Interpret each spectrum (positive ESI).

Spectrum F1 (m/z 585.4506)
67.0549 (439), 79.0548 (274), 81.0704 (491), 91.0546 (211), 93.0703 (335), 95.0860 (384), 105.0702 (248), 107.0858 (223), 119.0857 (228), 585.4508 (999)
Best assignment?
Tentative composition C37H61O5+. Collision energy 27.5.
Peaks:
- 585.4508 precursor
- 119.0857 C9H11+
- 107.0858 C8H11+
- 105.0702 C8H9+
- 95.0860 C7H11+
- 93.0703 C7H9+
- 91.0546 C7H7+
- 81.0704 C6H9+
- 79.0548 C6H7+
- 67.0549 C5H7+

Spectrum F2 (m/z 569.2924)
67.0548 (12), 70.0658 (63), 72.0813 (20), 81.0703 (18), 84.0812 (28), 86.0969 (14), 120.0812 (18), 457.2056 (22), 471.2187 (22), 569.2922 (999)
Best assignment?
Fragments with one fitting formula: 120.0812 C8H10N+, 86.0969 C5H12N+, 84.0812 C5H10N+, 81.0703 C6H9+, 72.0813 C4H10N+, 67.0548 C5H7+. Often a marker: 120.0812 (phenylalanine immonium), 86.0969 (leucine or isoleucine immonium), 84.0812 (lysine or pipecolate immonium); isomers are possible. No confident formula. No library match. Collision energy 27.5.

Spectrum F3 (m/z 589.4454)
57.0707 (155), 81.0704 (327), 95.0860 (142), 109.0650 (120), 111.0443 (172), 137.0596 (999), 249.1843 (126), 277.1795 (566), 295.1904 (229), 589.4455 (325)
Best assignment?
Formula candidates: C36H61O6+ (80% of fragment height). If C36H61O6+: peaks explained: 295.1904 C17H27O4+, 277.1795 C17H25O3+, 249.1843 C16H25O2+, 137.0596 C8H9O2+, 111.0443 C6H7O2+, 109.0650 C7H9O+, 95.0860 C7H11+, 81.0704 C6H9+, 57.0707 C4H9+. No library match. Collision energy 27.5.

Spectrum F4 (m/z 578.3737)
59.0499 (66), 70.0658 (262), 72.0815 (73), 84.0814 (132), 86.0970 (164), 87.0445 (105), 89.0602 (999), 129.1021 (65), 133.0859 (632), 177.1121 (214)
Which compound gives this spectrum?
Fragments with one fitting formula: 133.0859 C6H13O3+, 129.1021 C6H13N2O+, 89.0602 C4H9O2+, 87.0445 C4H7O2+, 86.0970 C5H12N+, 84.0814 C5H10N+. Often a marker: 133.0859 (polyethylene glycol unit), 89.0602 (polyethylene glycol unit), 86.0970 (leucine or isoleucine immonium); isomers are possible. No confident formula. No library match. Collision energy 27.5.

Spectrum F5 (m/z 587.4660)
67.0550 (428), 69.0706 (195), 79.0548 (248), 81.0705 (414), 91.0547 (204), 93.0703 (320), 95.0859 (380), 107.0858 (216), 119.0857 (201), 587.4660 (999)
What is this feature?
Tentative composition C37H63O5+. Collision energy 27.5.
Peaks:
- 587.4660 precursor
- 119.0857 C9H11+
- 107.0858 C8H11+
- 95.0859 C7H11+
- 93.0703 C7H9+
- 91.0547 C7H7+
- 81.0705 C6H9+
- 79.0548 C6H7+
- 69.0706 C5H9+
- 67.0550 C5H7+

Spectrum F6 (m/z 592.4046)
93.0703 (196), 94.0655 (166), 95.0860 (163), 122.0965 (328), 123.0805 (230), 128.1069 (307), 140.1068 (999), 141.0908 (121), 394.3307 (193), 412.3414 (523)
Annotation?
Probably HexCer 24:1;O4, C30H57NO10, as [M+H]+. Collision energy 27.5.
Peaks:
- 412.3414 C24H46NO4+
- 394.3307 C24H44NO3+
- 141.0908 C8H13O2+
- 140.1068 C8H14NO+
- 128.1069 C7H14NO+
- 123.0805 C8H11O+
- 122.0965 C8H12N+
- 95.0860 C7H11+
- 94.0655 C6H8N+
- 93.0703 C7H9+

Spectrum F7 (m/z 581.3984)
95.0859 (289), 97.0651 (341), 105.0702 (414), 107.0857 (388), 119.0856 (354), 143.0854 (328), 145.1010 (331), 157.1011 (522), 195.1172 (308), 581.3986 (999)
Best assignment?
Tentative composition C40H53O3+. This spectrum alone may not be enough to confirm it. Collision energy 27.5.
Peaks:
- 581.3986 precursor
- 195.1172 C15H15+
- 157.1011 C12H13+
- 145.1010 C11H13+
- 143.0854 C11H11+
- 119.0856 C9H11+
- 107.0857 C8H11+
- 105.0702 C8H9+
- 97.0651 C6H9O+
- 95.0859 C7H11+

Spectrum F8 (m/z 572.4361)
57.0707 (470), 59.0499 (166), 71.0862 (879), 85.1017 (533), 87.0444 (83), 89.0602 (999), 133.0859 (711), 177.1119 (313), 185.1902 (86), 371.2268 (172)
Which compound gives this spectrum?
[M+NH4]+ of C28H58O10; a weak lead is CCCCCCCCCCOCCOCCOCCOCCOCCOCCOCCOCCOCCO or something close to it. Likely class: Organooxygen compounds. Collision energy 27.5.
Peaks:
- 371.2268 C16H35O9+
- 185.1902 C12H25O+
- 177.1119 C8H17O4+
- 133.0859 C6H13O3+
- 89.0602 C4H9O2+
- 87.0444 C4H7O2+
- 85.1017 C6H13+
- 71.0862 C5H11+
- 59.0499 C3H7O+
- 57.0707 C4H9+
Ranked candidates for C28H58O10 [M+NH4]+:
- CCCCCCCCCCOCCOCCOCCOCCOCCOCCOCCOCCOCCO: 0.52
- CC(C)CCCCCCCOCCOCCOCCOCCOCCOCCOCCOCCOCCO: 0.04
- not listed: 0.44

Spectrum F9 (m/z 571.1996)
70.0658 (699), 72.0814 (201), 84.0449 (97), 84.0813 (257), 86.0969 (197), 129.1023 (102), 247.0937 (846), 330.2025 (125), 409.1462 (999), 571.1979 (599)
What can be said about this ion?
Losses from the precursor: C12H20O10 to 247.0937. Fragments with one fitting formula: 129.1023 C6H13N2O+, 86.0969 C5H12N+, 84.0813 C5H10N+, 84.0449 C4H6NO+, 72.0814 C4H10N+, 70.0658 C4H8N+. Often a marker: 86.0969 (leucine or isoleucine immonium), 84.0813 (lysine or pipecolate immonium), 70.0658 (proline immonium); isomers are possible. No confident formula. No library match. Collision energy 27.5.

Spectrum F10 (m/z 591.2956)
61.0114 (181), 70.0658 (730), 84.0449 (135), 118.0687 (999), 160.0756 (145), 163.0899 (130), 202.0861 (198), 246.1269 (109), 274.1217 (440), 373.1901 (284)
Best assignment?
Tentative composition C28H43N6O6S+. Collision energy 27.5.
Peaks:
- 373.1901 C16H29N4O4S+
- 246.1269 C10H20N3O2S+
- 202.0861 C12H12NO2+
- 163.0899 C6H15N2OS+
- 160.0756 C10H10NO+
- 118.0687 C5H12NS+
- 84.0449 C4H6NO+
- 70.0658 C4H8N+
- 61.0114 C2H5S+

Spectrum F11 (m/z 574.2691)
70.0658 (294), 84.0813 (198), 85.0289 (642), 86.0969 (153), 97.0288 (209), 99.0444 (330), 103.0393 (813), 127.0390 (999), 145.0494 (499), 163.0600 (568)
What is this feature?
Tentative composition C23H44NO15+. Collision energy 27.5.
Peaks:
- 163.0600 C6H11O5+
- 145.0494 C6H9O4+
- 127.0390 C6H7O3+
- 103.0393 C4H7O3+
- 99.0444 C5H7O2+
- 97.0288 C5H5O2+
- 85.0289 C4H5O2+

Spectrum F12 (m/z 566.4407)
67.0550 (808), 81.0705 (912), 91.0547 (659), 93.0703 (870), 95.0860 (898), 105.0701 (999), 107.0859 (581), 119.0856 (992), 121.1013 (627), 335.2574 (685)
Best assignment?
Tentative composition C33H60NO6+. Collision energy 27.5.
Peaks:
- 335.2574 C21H35O3+
- 121.1013 C9H13+
- 119.0856 C9H11+
- 107.0859 C8H11+
- 105.0701 C8H9+
- 95.0860 C7H11+
- 93.0703 C7H9+
- 91.0547 C7H7+
- 81.0705 C6H9+
- 67.0550 C5H7+

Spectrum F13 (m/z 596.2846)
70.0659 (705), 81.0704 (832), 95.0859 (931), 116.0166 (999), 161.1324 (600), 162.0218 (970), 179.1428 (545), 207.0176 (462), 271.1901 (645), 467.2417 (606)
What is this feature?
Fragments with one fitting formula: 161.1324 C12H17+, 95.0859 C7H11+, 81.0704 C6H9+. Formula candidates: C28H47NNaO9S+ (82% of fragment height). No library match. Collision energy 27.5.

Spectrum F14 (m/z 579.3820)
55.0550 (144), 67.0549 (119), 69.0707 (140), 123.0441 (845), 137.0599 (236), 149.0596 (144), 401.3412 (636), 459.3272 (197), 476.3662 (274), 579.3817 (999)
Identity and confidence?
Fragments with one fitting formula: 123.0441 C7H7O2+. Formula candidates: C32H55N2O5S+ (83% of fragment height). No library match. Collision energy 27.5.

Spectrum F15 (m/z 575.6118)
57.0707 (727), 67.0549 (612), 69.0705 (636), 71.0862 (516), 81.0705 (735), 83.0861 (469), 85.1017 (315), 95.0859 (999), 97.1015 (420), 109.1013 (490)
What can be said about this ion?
Tentative composition C40H79O+. Collision energy 27.5.
Peaks:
- 109.1013 C8H13+
- 97.1015 C7H13+
- 95.0859 C7H11+
- 85.1017 C6H13+
- 83.0861 C6H11+
- 81.0705 C6H9+
- 71.0862 C5H11+
- 69.0705 C5H9+
- 67.0549 C5H7+
- 57.0707 C4H9+

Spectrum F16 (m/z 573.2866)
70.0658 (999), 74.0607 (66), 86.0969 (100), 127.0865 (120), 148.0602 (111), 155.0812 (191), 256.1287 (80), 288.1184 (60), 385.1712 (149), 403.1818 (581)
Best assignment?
Fragments with one fitting formula: 127.0865 C6H11N2O+, 86.0969 C5H12N+, 74.0607 C3H8NO+, 70.0658 C4H8N+. Often a marker: 70.0658 (proline immonium); isomers are possible. Formula candidates: C24H41N6O10+ (97% of fragment height). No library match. Collision energy 27.5.

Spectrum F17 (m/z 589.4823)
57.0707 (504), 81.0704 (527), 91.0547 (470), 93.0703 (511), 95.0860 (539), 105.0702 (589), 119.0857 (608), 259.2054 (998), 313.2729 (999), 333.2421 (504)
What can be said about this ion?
Composition C37H65O5+; not identified further. Collision energy 27.5.
Peaks:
- 333.2421 C21H33O3+
- 259.2054 C18H27O+
- 119.0857 C9H11+
- 105.0702 C8H9+
- 95.0860 C7H11+
- 93.0703 C7H9+
- 91.0547 C7H7+
- 81.0704 C6H9+
- 57.0707 C4H9+

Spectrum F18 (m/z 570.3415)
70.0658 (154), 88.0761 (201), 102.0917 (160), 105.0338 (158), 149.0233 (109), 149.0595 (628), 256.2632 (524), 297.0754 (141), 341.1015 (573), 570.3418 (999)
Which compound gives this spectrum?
Formula candidates: C33H48NO7+ (94% of fragment height). If C33H48NO7+: fragments: 341.1015 C19H17O6+, 297.0754 C17H13O5+, 256.2632 C16H34NO+, 149.0595 C9H9O2+, 149.0233 C8H5O3+, 105.0338 C7H5O+, 102.0917 C5H12NO+, 88.0761 C4H10NO+, 70.0658 C4H8N+. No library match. Collision energy 27.5.

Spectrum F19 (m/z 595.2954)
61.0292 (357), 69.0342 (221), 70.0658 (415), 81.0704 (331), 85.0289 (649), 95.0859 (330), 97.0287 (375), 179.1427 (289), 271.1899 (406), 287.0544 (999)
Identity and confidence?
Losses from the precursor: C12H20O10 to 271.1899. Fragments with one fitting formula: 97.0287 C5H5O2+, 95.0859 C7H11+, 85.0289 C4H5O2+, 81.0704 C6H9+, 70.0658 C4H8N+. Often a marker: 70.0658 (proline immonium); isomers are possible. No confident formula. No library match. Collision energy 27.5.

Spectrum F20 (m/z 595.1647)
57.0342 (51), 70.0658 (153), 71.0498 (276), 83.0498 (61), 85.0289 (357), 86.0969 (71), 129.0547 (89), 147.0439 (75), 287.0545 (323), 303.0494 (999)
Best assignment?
Fragments with one fitting formula: 129.0547 C6H9O3+, 86.0969 C5H12N+, 85.0289 C4H5O2+, 83.0498 C5H7O+, 71.0498 C4H7O+. No confident formula. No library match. Collision energy 27.5.

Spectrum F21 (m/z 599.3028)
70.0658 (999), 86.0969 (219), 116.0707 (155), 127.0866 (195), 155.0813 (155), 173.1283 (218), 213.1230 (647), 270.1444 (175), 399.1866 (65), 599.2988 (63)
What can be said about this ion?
Fragments with one fitting formula: 173.1283 C8H17N2O2+, 155.0813 C7H11N2O2+, 127.0866 C6H11N2O+, 116.0707 C5H10NO2+, 86.0969 C5H12N+. Often a marker: 86.0969 (leucine or isoleucine immonium); isomers are possible. No confident formula. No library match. Collision energy 27.5.

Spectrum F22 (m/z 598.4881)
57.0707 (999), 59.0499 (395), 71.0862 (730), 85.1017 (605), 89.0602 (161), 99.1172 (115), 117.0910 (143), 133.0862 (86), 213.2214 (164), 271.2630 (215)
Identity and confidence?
[M+NH4]+ of C31H64O9; a weak lead is CCCCCCCCCCCCCCCOCCOCCOCCOCCOCCOCCOCCOCCO or something close to it. Likely class: Organooxygen compounds. Collision energy 27.5.
Peaks:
- 271.2630 C17H35O2+
- 213.2214 C14H29O+
- 117.0910 C6H13O2+
- 99.1172 C7H15+
- 85.1017 C6H13+
- 71.0862 C5H11+
- 59.0499 C3H7O+
- 57.0707 C4H9+
Ranked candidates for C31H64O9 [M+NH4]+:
- CCCCCCCCCCCCOCC(C)OCC(C)OCC(C)OCCOCCOCCOCCOCCO: 0.20
- CCCCCCCCCCCCCCCOCCOCCOCCOCCOCCOCCOCCOCCO: 0.12
- CCCCCCCCCCCCCOCC(C)OCC(C)OCCOCCOCCOCCOCCOCCO: 0.06
- not listed: 0.62

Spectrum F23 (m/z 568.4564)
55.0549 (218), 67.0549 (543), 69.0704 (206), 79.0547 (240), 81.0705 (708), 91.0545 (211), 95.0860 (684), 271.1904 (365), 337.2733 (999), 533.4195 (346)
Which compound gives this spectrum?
Tentative composition C33H62NO6+. Collision energy 27.5.
Peaks:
- 533.4195 C33H57O5+ (H2O + NH3 lost)
- 337.2733 C21H37O3+
- 271.1904 C15H27O4+
- 95.0860 C7H11+
- 91.0545 C7H7+
- 81.0705 C6H9+
- 79.0547 C6H7+
- 69.0704 C5H9+
- 67.0549 C5H7+
- 55.0549 C4H7+

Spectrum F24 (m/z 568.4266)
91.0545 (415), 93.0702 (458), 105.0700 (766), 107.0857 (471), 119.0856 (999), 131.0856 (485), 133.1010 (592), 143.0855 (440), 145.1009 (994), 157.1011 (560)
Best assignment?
Fragments with one fitting formula: 157.1011 C12H13+, 145.1009 C11H13+, 143.0855 C11H11+, 133.1010 C10H13+, 131.0856 C10H11+, 119.0856 C9H11+, 107.0857 C8H11+, 105.0700 C8H9+, 93.0702 C7H9+, 91.0545 C7H7+. Often a marker: 91.0545 (benzyl or tropylium); isomers are possible. Formula candidates: C36H59NO2P+ (95% of fragment height). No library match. Collision energy 27.5.

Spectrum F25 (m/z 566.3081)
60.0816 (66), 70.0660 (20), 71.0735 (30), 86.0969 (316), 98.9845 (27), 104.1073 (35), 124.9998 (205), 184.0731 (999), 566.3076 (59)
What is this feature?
Formula candidates: C31H45NNaO7+ (79% of fragment height). Top candidate: [M+Na]+ of C31H45NO7. If C31H45NNaO7+: assigned ions: 184.0731 C10H11NNaO+, 86.0969 C5H12N+, 60.0816 C3H10N+. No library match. Collision energy 27.5.

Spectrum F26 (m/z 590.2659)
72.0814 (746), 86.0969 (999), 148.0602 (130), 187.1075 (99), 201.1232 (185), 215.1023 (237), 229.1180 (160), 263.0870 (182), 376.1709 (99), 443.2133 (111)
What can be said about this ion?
Tentative composition C24H40N5O12+. Collision energy 27.5.
Peaks:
- 376.1709 C15H26N3O8+
- 263.0870 C9H15N2O7+
- 229.1180 C10H17N2O4+
- 215.1023 C9H15N2O4+
- 201.1232 C9H17N2O3+
- 187.1075 C8H15N2O3+
- 148.0602 C5H10NO4+
- 86.0969 C5H12N+
- 72.0814 C4H10N+
Ranked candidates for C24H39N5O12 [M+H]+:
- CC(C)C(N)C(=O)NC(CCC(=O)O)C(=O)NC(CCC(=O)O)C(=O)NC(C(=O)NC(CC(=O)O)C(=O)O)C(C)C: 0.14
- not listed: 0.86

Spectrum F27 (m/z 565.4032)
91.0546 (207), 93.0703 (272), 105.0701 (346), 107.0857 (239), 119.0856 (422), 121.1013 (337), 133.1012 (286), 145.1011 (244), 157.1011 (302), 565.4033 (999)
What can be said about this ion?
[M+H]+ of C40H52O2; a weak lead is CC(C#CC1=C(C)CC(O)CC1(C)C)=CC=CC(C)=CC=CC=C(C)C=CC=C(C)C#CC1C(C)=CC(O)CC1(C)C or something close to it. Likely class: Prenol lipids. Collision energy 27.5.
Peaks:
- 565.4033 precursor
- 157.1011 C12H13+
- 145.1011 C11H13+
- 133.1012 C10H13+
- 121.1013 C9H13+
- 119.0856 C9H11+
- 107.0857 C8H11+
- 105.0701 C8H9+
- 93.0703 C7H9+
- 91.0546 C7H7+
Ranked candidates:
- violaxanthin, CC(C=CC=C(C)C=CC12OC1(C)CC(O)CC2(C)C)=CC=CC=C(C)C=CC=C(C)C=CC12OC1(C)CC(O)CC2(C)C as [M+H-2H2O]+: 0.05
- CC(C#CC1=C(C)CC(O)CC1(C)C)=CC=CC(C)=CC=CC=C(C)C=CC=C(C)C#CC1C(C)=CC(O)CC1(C)C as [M+H]+: 0.05
- not listed: 0.90

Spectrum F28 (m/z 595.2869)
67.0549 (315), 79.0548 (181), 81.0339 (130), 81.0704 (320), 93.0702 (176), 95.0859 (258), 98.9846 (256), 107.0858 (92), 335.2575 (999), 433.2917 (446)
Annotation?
Tentatively the lipid LPI 18:3 (C27H47O12P, [M+H]+). Collision energy 27.5.
Peaks:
- 335.2575 C21H35O3+
- 107.0858 C8H11+
- 98.9846 H4O4P+
- 95.0859 C7H11+
- 93.0702 C7H9+
- 81.0704 C6H9+
- 81.0339 C5H5O+
- 79.0548 C6H7+
- 67.0549 C5H7+

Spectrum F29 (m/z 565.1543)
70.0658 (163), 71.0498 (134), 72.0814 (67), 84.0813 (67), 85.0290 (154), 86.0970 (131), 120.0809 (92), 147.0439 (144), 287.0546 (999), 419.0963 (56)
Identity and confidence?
Fragments with one fitting formula: 120.0809 C8H10N+, 86.0970 C5H12N+, 85.0290 C4H5O2+, 84.0813 C5H10N+, 72.0814 C4H10N+, 71.0498 C4H7O+. No confident formula. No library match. Collision energy 27.5.

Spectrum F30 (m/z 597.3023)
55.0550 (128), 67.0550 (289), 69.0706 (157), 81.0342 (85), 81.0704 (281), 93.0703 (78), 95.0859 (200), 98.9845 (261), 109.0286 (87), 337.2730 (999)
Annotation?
Tentatively the lipid LPI 18:2 (C27H49O12P, [M+H]+). Collision energy 27.5.
Peaks:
- 337.2730 C21H37O3+
- 109.0286 C6H5O2+
- 98.9845 H4O4P+
- 95.0859 C7H11+
- 93.0703 C7H9+
- 81.0704 C6H9+
- 81.0342 C5H5O+
- 69.0706 C5H9+
- 67.0550 C5H7+
- 55.0550 C4H7+

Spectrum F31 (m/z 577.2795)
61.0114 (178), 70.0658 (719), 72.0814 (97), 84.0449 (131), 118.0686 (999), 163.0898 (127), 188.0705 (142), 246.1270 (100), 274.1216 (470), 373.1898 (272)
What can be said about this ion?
Fragments with one fitting formula: 84.0449 C4H6NO+, 72.0814 C4H10N+. No confident formula. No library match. Collision energy 27.5.

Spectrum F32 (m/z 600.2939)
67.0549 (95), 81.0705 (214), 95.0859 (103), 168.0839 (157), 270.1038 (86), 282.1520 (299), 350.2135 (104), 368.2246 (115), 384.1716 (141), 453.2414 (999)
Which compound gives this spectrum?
Fragments with one fitting formula: 95.0859 C7H11+, 81.0705 C6H9+. Formula candidates: C28H46N3O9S+ (88% of fragment height). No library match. Collision energy 27.5.

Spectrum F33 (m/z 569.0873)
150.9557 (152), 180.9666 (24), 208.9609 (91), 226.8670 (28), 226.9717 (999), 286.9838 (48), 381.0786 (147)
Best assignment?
Likely inorganic or metal-containing ion. Collision energy 27.5.

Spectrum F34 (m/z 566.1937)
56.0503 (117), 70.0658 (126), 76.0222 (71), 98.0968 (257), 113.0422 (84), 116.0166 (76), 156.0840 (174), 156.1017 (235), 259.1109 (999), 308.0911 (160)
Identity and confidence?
Fragments with one fitting formula: 156.1017 C8H14NO2+, 98.0968 C6H12N+. No confident formula. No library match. Collision energy 27.5.

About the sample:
Source given for the study: Polygonatum cyrtonema
MS platform: Q Exactive
Dataset: Reference metabolome of Polygonatum cyrtonema, several tissues, redundant spectra removed
